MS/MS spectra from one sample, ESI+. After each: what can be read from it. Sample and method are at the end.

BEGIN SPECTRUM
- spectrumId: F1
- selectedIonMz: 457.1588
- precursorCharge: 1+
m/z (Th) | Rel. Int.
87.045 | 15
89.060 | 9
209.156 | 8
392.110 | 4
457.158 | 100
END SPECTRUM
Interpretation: Likely formula C21H26N2O8 ([M+Na]+, ion C21H26N2NaO8+). Another ion of the same compound would help confirm this. Retention 172 s.
Annotated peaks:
457.158 precursor
89.060 C4H9O2+
87.045 C4H7O2+

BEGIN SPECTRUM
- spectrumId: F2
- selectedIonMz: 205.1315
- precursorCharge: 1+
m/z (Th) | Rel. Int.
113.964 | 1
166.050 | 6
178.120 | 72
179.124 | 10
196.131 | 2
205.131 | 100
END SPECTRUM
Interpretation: Ion formula probably C10H18N2NaO+. Retention 172 s.
Annotated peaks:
205.131 precursor
178.120 C9H17NNaO+ (loss of HCN)

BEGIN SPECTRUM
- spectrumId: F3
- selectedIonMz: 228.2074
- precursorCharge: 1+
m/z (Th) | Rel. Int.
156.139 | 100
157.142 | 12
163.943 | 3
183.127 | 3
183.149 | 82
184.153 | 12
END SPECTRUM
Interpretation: Ion formula probably C12H26N3O+. Retention 172 s.
Annotated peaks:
183.149 C10H19N2O+ (loss of C2H7N)
156.139 C9H18NO+ (loss of C3H8N2)

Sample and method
Organism: Zea mays
Mass spectrometer: Q-Exactive
Preparation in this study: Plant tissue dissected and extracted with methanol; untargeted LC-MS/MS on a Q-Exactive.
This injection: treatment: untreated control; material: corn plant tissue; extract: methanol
Dataset: Corn-Bacillus Interaction V
